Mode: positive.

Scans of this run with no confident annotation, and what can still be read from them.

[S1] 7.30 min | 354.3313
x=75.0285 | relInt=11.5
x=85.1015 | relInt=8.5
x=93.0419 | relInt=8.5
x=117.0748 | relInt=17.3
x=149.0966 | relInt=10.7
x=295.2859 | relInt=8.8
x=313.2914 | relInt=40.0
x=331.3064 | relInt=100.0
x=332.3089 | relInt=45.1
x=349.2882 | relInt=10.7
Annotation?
Small ions: 149.0966 C10H13O+, 85.1015 C6H13+. Formula: undetermined. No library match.

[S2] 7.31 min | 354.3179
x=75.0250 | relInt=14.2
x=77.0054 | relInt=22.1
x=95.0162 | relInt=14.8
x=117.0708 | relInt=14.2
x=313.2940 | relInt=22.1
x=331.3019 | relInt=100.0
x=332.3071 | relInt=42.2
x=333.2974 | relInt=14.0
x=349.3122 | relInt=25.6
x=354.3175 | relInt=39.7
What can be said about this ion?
Formula: undetermined. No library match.

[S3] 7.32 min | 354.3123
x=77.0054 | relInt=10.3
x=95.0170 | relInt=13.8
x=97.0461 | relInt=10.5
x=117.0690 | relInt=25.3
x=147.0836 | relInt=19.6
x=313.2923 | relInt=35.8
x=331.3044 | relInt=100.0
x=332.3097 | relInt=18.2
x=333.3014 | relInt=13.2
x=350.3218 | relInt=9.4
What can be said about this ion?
Small ions: 117.0690 C9H9+. Formula: undetermined. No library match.

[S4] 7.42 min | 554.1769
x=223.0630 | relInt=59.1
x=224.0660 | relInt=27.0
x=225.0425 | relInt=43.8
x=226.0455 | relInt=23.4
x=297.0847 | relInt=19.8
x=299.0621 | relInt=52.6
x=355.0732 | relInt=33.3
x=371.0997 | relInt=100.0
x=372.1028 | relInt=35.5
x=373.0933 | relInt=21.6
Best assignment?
Reads as siloxane background ion.

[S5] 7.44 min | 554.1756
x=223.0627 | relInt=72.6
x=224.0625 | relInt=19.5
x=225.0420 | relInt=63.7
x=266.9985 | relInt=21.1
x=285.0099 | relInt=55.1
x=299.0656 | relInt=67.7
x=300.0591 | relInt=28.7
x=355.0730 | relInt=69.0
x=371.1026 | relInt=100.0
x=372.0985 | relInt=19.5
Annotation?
Reads as siloxane background ion.

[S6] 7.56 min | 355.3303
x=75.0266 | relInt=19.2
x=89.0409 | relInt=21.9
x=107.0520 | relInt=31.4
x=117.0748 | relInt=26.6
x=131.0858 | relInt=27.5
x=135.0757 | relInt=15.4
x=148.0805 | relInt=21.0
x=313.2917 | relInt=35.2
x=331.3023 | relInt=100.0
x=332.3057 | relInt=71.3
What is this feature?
Small ions: 131.0858 C10H11+. Formula: undetermined. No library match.

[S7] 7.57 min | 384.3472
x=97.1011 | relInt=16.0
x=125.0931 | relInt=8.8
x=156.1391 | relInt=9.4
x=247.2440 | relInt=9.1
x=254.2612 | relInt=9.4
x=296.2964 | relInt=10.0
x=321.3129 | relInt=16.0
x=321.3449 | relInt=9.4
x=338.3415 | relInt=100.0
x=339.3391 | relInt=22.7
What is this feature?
Ion C23H46NO3+, likely [M+H]+ of C23H45NO3; structure open.
Annotated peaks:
  97.1011 C7H13+
  338.3415 C22H44NO+ loss of CH2O2

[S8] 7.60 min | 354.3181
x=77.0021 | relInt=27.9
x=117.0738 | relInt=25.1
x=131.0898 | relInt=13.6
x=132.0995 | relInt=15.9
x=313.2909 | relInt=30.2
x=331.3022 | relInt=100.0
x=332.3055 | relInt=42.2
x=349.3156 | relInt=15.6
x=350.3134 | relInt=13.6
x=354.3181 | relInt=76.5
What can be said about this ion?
Formula: undetermined. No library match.

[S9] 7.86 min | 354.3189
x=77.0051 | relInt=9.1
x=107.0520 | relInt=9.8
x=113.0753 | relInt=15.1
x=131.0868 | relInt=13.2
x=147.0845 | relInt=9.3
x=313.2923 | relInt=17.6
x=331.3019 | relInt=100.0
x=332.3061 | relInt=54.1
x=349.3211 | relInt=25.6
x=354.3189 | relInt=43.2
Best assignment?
Formula: undetermined. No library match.

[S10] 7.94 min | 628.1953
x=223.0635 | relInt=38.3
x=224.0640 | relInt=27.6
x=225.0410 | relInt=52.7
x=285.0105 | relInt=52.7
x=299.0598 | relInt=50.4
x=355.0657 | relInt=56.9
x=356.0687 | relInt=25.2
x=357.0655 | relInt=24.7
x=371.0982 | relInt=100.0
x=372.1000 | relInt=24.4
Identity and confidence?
Reads as siloxane background ion.

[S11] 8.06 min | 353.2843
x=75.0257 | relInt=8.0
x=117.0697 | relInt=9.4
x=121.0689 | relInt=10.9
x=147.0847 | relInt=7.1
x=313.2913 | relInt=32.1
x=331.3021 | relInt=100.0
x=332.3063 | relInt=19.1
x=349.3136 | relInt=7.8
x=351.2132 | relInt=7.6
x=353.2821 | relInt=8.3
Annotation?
Small ions: 117.0697 C9H9+. Formula: undetermined. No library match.

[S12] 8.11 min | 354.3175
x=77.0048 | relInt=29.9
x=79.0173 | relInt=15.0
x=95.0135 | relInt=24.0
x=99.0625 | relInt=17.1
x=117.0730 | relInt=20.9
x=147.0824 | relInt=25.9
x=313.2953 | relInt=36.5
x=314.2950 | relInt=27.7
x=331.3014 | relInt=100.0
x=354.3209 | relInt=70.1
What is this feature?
Small ions: 79.0173 C5H3O+. Formula: undetermined. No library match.

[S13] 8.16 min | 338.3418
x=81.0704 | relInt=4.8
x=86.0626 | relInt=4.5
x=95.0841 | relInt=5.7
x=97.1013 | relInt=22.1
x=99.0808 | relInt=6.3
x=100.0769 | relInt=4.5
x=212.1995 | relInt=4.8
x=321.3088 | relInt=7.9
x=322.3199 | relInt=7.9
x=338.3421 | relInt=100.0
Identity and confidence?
Likely the lipid FA 22:1 amide (C22H43NO, [M+H]+).

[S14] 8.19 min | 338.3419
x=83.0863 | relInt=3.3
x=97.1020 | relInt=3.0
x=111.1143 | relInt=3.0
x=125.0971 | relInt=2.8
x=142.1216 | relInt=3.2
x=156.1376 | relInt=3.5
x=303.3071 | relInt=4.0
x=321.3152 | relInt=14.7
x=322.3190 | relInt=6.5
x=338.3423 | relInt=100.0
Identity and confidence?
A weak lead: FA 22:1 amide, C22H43NO, [M+H]+.

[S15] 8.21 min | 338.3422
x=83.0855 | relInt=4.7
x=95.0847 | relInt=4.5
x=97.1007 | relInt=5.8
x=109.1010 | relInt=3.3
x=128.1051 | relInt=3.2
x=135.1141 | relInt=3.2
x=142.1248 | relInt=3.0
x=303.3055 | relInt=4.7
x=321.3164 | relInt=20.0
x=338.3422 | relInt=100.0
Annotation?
Composition C22H44NO+; not identified further.

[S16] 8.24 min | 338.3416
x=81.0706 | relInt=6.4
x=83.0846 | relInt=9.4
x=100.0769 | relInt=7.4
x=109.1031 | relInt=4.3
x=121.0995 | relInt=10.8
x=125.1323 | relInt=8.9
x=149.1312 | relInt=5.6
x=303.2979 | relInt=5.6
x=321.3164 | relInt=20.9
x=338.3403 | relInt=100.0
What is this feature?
Composition C22H44NO+; not identified further.

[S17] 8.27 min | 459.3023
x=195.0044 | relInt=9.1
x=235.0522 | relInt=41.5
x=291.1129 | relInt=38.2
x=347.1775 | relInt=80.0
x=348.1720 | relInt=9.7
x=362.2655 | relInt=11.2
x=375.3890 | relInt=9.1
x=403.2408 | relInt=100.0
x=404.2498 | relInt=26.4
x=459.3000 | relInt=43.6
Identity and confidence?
Ion formula probably C28H44O3P+. A better scan would help confirm this.
Annotated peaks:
  235.0522 C12H12O3P+
  291.1129 C16H20O3P+ loss of C12H24
  347.1775 C20H28O3P+ loss of C8H16
  403.2408 C24H36O3P+ loss of C4H8
  459.3000 C28H44O3P+ precursor

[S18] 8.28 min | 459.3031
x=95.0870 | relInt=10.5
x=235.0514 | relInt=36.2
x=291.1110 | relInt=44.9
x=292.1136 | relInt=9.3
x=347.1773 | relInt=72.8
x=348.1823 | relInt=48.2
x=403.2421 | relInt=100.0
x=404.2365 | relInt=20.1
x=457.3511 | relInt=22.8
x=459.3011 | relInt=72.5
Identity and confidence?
Ion formula probably C28H44O3P+. A better scan would help confirm this.

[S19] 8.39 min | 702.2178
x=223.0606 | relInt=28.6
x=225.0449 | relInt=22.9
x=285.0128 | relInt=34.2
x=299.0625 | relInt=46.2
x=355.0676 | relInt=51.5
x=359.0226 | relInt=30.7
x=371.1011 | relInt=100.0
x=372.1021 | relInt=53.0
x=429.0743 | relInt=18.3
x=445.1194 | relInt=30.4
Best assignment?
Reads as siloxane background ion.

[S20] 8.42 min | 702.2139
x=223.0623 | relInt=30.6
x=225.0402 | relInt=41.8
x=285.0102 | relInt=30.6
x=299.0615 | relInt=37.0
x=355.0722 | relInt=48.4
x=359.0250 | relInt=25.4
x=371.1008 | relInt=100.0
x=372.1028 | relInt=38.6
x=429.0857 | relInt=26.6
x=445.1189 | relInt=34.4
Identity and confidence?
Reads as siloxane background ion.

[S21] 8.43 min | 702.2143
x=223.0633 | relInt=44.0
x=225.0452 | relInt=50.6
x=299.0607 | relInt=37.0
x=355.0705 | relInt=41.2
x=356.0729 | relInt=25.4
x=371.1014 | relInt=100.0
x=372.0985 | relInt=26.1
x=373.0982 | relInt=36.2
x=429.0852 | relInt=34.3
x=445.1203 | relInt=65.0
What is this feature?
Reads as siloxane background ion. A better scan would help confirm this.

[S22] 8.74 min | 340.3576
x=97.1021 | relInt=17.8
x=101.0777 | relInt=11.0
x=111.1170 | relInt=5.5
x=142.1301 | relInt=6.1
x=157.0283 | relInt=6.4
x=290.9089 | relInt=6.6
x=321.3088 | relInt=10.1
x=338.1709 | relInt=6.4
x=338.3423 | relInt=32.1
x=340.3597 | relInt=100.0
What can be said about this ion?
Small ions: 111.1170 C8H15+. Formula: undetermined. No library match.

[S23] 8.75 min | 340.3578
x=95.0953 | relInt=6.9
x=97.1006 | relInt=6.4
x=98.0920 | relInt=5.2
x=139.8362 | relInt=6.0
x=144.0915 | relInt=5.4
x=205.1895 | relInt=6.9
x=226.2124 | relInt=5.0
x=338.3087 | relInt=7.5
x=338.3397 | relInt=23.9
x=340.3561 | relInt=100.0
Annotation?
Ion formula probably C22H46NO+. A better scan would help confirm this.

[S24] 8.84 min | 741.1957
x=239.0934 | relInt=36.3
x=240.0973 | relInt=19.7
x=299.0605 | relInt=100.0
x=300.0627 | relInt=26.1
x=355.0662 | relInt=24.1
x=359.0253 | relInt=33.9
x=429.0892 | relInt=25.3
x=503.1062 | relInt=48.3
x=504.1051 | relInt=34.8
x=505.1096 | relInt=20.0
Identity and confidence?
Reads as siloxane background ion.

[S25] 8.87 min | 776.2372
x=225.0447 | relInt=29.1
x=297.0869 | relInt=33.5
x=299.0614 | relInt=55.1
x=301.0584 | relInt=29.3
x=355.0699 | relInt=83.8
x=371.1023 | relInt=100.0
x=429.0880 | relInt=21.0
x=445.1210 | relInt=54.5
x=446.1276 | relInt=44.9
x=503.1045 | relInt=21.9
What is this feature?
Reads as siloxane background ion. A better scan would help confirm this.

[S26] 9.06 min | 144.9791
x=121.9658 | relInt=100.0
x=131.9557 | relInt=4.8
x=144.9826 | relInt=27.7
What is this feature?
Reads as inorganic or metal-containing ion. A better scan would help confirm this.

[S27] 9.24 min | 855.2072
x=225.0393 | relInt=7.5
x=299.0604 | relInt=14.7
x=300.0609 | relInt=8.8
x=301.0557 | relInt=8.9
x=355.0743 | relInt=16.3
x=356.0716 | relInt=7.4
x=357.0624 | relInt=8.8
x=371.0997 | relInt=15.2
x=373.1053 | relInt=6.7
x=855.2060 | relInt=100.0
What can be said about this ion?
Ion formula probably C42H40NaO18+. A better scan would help confirm this.
Annotated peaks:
  225.0393 C10H9O6+
  299.0604 C9H15O11+
  301.0557 C12H13O9+
  357.0624 C9H18NaO13+
  855.2060 C42H40NaO18+ precursor

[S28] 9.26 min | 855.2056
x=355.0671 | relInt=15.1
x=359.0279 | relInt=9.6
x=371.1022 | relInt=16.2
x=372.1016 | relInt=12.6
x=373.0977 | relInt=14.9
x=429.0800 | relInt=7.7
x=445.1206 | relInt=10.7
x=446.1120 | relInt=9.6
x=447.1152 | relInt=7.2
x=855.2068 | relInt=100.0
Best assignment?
Ion formula probably C42H40NaO18+. A better scan would help confirm this.
Annotated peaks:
  371.1022 C25H16NaO2+
  372.1016 C14H21NaO10+•
  855.2068 C42H40NaO18+ precursor

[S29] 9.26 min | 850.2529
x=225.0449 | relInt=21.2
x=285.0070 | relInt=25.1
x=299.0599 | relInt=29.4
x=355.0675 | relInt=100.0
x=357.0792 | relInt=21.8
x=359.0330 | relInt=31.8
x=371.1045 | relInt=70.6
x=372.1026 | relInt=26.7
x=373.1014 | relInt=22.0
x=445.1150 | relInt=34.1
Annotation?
Reads as siloxane background ion. A better scan would help confirm this.

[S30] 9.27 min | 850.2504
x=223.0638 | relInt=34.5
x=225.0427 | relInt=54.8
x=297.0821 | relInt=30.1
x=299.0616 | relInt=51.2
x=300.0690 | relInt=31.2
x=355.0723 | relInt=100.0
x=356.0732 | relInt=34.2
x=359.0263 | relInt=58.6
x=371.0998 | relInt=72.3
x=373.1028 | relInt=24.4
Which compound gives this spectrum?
Reads as siloxane background ion. A better scan would help confirm this.

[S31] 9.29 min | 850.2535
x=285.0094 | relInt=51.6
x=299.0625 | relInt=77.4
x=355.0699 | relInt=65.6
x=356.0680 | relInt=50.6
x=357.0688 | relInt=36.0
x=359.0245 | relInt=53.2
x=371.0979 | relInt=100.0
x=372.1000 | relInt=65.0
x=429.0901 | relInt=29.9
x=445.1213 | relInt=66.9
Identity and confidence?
Reads as siloxane background ion.

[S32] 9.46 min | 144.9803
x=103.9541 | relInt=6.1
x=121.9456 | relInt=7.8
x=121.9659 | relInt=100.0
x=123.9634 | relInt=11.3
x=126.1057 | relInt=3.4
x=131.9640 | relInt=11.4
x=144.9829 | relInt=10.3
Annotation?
Reads as inorganic or metal-containing ion.

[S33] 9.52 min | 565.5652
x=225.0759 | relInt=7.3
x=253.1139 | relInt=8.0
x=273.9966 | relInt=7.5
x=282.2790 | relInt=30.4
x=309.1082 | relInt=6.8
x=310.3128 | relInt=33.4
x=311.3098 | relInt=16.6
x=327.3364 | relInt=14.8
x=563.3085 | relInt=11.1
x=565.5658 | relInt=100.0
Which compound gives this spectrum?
Ion formula probably C36H73N2O2+.

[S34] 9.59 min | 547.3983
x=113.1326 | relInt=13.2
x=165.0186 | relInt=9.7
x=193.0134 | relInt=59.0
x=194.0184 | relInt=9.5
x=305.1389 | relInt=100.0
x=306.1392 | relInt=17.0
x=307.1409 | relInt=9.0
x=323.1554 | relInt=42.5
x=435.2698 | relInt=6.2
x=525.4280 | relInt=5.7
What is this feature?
Ion C33H55O6+, likely [M+H]+ of C33H54O6; structure open. Likely class: Benzene and substituted derivatives. A better scan would help confirm this.
Possible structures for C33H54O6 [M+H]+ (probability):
  Tris(2-ethylhexyl)trimellitate, CCCCC(CC)COC(=O)c1ccc(C(=O)OCC(CC)CCCC)c(C(=O)OCC(CC)CCCC)c1 (0.19)
  trioctyl benzene-1,2,4-tricarboxylate, CCCCCCCCOC(=O)c1ccc(C(=O)OCCCCCCCC)c(C(=O)OCCCCCCCC)c1 (0.17)
  other (0.64)
Annotated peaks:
  113.1326 C8H17+
  165.0186 C8H5O4+
  193.0134 C9H5O5+
  305.1389 C17H21O5+
